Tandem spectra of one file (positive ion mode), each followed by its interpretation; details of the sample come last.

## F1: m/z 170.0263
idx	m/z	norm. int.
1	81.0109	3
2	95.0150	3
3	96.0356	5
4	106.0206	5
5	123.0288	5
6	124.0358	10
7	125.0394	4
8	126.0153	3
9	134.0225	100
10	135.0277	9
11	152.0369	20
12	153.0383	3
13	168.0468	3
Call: Formula candidates: C7H8NO2S+ (score 0.11, explains 31%). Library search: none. Retention time: 0.3 min.

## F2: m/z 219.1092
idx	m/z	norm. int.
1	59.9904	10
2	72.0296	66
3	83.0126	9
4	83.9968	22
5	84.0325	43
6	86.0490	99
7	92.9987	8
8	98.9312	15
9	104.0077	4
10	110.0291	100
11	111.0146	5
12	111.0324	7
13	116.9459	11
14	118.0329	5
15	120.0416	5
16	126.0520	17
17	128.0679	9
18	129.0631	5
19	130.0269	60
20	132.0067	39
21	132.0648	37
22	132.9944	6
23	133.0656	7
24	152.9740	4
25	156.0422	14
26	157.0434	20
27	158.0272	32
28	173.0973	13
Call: Low-mass fragments fit 132.0648 C5H10NO3+, 83.0126 C4H3O2+. No formula scored well. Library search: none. Retention time: 0.4 min.

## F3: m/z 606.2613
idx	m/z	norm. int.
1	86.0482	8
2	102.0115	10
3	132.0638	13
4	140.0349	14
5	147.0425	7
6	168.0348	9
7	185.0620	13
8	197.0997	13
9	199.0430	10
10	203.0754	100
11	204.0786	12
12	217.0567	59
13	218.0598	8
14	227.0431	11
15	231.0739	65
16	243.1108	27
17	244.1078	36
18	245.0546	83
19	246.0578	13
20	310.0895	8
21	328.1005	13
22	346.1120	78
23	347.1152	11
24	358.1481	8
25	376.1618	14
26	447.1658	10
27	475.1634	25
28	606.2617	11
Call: No formula scored well. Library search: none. Retention time: 1.5 min.

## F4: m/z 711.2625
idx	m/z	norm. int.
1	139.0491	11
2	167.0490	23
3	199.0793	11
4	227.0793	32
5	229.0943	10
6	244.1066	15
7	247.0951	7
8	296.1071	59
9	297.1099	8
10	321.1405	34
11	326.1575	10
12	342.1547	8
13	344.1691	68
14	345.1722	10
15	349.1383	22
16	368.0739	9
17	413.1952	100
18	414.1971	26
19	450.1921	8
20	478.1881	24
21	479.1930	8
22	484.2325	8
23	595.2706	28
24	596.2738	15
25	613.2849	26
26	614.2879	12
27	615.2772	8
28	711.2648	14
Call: Mass differences fit H3PO4 to 613.2849. Formula candidates: C36H43N2O11S+ (score 0.10, explains 100%). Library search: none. Retention time: 1.8 min.

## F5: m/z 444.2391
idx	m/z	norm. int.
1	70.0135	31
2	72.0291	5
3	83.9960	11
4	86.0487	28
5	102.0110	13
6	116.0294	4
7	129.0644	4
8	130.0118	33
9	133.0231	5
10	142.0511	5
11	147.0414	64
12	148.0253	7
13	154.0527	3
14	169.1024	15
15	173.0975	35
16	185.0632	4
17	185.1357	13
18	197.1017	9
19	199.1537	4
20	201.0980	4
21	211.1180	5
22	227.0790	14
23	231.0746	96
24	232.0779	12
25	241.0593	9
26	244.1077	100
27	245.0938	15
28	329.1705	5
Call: No formula scored well. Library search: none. Retention time: 1.9 min.

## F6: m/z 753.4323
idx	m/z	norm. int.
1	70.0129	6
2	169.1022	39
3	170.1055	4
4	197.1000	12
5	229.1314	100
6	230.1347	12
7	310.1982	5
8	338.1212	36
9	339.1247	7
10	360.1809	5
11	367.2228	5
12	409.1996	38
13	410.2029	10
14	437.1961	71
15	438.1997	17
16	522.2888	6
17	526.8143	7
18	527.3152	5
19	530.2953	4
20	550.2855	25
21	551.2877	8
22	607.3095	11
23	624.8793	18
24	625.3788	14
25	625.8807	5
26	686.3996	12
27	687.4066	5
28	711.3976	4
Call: Low-mass fragments fit 169.1022 C13H13+. No formula scored well. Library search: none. Retention time: 3.6 min.

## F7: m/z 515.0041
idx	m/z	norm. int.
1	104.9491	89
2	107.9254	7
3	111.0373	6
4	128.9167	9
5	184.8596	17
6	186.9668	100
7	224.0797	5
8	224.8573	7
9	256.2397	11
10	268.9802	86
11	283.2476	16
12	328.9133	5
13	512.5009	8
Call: Reads as inorganic or metal-containing ion. (p = 0.80). Retention time: 6.1 min.

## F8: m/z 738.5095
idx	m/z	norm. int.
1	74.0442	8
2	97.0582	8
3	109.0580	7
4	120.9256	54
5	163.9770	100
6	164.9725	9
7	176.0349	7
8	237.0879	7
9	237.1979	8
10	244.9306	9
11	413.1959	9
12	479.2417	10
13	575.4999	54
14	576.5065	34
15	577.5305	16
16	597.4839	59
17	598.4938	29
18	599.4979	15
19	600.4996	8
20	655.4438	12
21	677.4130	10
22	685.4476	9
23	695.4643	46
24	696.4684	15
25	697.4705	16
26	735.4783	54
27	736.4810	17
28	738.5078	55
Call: Ion formula probably C41H73NO8P+. Retention time: 7.8 min.

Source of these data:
Organism: Paenibacillus peoriae
Instrument: impact HD
Sample: strain: DSM 8320; setting: growth temperature 28 C; medium: DSMZ medium 535; extract: water
Data set: Untargeted LC-MS/MS bacterial exometabolome
Repository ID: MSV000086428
